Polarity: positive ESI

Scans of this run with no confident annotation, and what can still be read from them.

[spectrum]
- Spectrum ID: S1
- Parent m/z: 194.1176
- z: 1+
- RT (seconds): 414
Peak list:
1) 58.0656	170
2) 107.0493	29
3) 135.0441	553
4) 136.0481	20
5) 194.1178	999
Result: Tentatively (4-carboxyphenyl)methyl-trimethylazanium, C[N+](C)(C)Cc1ccc(C(=O)O)cc1 (C11H16NO2, [M]+).
Peak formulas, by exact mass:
58.0656 = C3H8N+
107.0493 = C7H7O+
135.0441 = C8H7O2+
194.1178 = precursor
Possible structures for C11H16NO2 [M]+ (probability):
(4-carboxyphenyl)methyl-trimethylazanium, C[N+](C)(C)Cc1ccc(C(=O)O)cc1 (58%)
(3-carboxyphenyl)methyl-trimethylazanium, C[N+](C)(C)Cc1cccc(C(=O)O)c1 (6%)
something else (36%)

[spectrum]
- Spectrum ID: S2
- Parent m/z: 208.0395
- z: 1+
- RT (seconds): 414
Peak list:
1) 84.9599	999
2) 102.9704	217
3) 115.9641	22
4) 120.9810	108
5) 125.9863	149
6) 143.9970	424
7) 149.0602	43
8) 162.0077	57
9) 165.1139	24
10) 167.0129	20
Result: Reads as calcium adduct ion (CaC7H10N3O2+).

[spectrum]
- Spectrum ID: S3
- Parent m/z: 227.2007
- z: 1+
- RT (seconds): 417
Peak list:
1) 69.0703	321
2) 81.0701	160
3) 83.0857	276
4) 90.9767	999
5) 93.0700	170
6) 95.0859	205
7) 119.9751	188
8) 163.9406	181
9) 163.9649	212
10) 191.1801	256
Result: Likely formula C14H26O2 ([M+H]+, ion C14H27O2+).
Peak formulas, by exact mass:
69.0703 = C5H9+
81.0701 = C6H9+
83.0857 = C6H11+
93.0700 = C7H9+
95.0859 = C7H11+
191.1801 = C14H23+

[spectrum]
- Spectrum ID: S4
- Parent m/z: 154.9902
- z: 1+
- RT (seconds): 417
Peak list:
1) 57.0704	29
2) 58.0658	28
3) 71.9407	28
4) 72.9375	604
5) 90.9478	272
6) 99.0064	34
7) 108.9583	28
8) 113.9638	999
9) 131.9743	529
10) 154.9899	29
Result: Reads as inorganic or metal-containing ion.

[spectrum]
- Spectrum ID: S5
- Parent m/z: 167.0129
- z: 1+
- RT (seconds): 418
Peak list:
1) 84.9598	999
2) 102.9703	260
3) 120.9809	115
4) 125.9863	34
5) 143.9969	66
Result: Reads as inorganic or metal-containing ion.

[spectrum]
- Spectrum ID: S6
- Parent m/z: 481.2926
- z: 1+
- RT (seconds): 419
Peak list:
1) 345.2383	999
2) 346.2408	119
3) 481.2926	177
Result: Ion formula probably C23H46O8P+. Another ion of the same compound would help confirm this.

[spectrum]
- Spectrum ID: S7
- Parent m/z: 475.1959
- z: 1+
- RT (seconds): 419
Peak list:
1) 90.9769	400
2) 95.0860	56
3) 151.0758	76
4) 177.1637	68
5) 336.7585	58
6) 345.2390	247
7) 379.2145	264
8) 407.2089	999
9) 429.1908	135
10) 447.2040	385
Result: Ion formula probably C24H28N4NaO5+. Another ion of the same compound would help confirm this.
Peak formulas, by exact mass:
95.0860 = C7H11+
151.0758 = C9H11O2+
177.1637 = C13H21+
379.2145 = C22H27N4O2+
407.2089 = C23H27N4O3+
429.1908 = C23H26N4NaO3+

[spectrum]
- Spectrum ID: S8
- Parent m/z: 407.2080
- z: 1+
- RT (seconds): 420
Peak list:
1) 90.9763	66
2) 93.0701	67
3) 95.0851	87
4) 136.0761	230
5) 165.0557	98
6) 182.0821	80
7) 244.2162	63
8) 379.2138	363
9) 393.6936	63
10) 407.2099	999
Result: Ion formula probably C23H27N4O3+. A better scan would help confirm this.
Peak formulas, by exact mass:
93.0701 = C7H9+
95.0851 = C7H11+
136.0761 = C8H10NO+
165.0557 = C9H9O3+
182.0821 = C9H12NO3+
379.2138 = C22H27N4O2+
407.2099 = precursor
